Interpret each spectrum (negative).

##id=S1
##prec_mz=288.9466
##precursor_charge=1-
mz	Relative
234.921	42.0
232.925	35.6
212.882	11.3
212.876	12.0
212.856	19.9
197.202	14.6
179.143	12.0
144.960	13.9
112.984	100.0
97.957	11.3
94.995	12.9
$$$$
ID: Reads as inorganic or metal-containing ion. Confidence 0.65. RT = 25.6 min Collision energy 30.

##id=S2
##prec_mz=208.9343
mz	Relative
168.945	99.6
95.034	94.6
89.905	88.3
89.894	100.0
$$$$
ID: Reads as inorganic or metal-containing ion. Confidence 0.65. RT = 26.6 min Collision energy 30.

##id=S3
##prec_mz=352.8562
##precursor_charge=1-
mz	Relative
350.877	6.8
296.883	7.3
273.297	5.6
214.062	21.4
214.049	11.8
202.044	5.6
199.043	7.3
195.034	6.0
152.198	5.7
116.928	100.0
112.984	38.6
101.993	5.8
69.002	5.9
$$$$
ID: Reads as inorganic or metal-containing ion. Confidence 0.80. RT = 25.4 min Collision energy 30.

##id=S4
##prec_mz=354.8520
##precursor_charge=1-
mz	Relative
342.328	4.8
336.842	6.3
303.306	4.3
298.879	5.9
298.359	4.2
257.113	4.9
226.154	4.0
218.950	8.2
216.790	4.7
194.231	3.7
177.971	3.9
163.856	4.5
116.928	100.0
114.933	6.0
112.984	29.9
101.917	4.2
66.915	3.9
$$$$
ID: Reads as inorganic or metal-containing ion. Confidence 0.80. RT = 25.4 min Collision energy 30.

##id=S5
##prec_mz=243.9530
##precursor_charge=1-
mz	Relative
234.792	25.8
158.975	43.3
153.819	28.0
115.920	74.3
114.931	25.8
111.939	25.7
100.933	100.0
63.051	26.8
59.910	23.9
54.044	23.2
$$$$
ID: Reads as inorganic or metal-containing ion. Confidence 0.65. RT = 26.0 min Collision energy 30.

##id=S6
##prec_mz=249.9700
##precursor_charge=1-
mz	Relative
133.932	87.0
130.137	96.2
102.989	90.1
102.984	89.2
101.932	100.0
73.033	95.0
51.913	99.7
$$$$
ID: Reads as inorganic or metal-containing ion. A better scan would help confirm this. Confidence 0.77. The spectrum may be mixed. RT = 26.8 min Collision energy 30.

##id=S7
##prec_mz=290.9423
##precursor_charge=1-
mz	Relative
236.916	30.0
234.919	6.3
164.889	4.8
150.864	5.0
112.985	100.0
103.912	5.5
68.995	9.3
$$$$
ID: Reads as inorganic or metal-containing ion. Confidence 0.80. RT = 25.5 min Collision energy 30.

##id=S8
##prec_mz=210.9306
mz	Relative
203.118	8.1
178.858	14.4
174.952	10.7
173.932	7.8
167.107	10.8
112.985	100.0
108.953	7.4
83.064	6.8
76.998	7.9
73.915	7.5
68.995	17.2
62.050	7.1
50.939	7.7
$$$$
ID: Reads as inorganic or metal-containing ion. Confidence 0.65. The spectrum may be mixed. RT = 25.5 min Collision energy 30.

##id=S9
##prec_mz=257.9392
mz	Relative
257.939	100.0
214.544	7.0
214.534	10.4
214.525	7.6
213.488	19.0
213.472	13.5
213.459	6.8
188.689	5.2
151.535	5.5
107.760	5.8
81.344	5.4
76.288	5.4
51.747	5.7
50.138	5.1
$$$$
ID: Reads as inorganic or metal-containing ion. A better scan would help confirm this. Confidence 0.78. RT = 25.5 min Collision energy 30.

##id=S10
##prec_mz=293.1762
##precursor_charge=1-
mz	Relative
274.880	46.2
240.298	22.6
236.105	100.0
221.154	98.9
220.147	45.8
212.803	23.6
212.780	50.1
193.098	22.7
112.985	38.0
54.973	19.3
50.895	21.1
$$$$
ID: C17H25O4-; most likely C17H26O4 as [M-H]-. No structure assigned. Confidence 0.80. RT = 26.2 min Collision energy 30.
Fragment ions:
  220.147: C14H20O2-•
  221.154: C14H21O2-
  236.105: C13H16O4-•

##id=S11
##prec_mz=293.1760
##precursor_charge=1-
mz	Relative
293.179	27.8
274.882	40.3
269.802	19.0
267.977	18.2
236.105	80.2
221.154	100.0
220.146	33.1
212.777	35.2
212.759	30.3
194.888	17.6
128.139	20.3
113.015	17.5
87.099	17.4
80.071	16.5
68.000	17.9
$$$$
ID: C17H25O4-; most likely C17H26O4 as [M-H]-. No structure assigned. Much of the strong signal is not assigned to this ion. RT = 26.7 min Collision energy 30.

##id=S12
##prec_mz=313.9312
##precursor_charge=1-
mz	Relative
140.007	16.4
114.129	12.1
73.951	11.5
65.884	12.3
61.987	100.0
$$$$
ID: Reads as inorganic or metal-containing ion. Confidence 0.65. RT = 25.6 min Collision energy 30.

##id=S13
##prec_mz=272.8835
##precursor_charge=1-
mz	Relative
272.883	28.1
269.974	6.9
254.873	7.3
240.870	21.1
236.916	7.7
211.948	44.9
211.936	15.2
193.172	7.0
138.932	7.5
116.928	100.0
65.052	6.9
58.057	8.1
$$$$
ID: Reads as inorganic or metal-containing ion. Confidence 0.65. RT = 25.4 min Collision energy 30.

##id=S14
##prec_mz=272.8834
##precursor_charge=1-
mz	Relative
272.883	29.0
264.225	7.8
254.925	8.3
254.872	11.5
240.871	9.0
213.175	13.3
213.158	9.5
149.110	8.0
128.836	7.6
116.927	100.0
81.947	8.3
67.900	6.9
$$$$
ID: Reads as inorganic or metal-containing ion. Confidence 0.65. RT = 25.7 min Collision energy 30.

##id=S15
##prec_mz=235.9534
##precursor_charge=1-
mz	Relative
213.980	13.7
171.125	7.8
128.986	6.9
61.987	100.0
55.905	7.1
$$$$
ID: Reads as inorganic or metal-containing ion. Confidence 0.65. RT = 26.7 min Collision energy 30.

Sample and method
Instrument: Thermo Q Exactive HF-X Orbitrap
Study design: Lipidomics of plasma lipoprotein fractions separated by size exclusion chromatography from transgenic mice carrying human PNPLA3 I148M or wild-type PNPLA3. The aim is to compare triglyceride abundance across VLDL fractions to assess VLDL secretion differences.
Sample metadata: method: reversed phase C30, polarity switching; run type: pooled QC; chromatography: Reversed phase; Thermo Accucore C30 (150 x 2.1 mm, 2.6 µm); sec fraction: QC Pool; material: Blood (plasma)
Project: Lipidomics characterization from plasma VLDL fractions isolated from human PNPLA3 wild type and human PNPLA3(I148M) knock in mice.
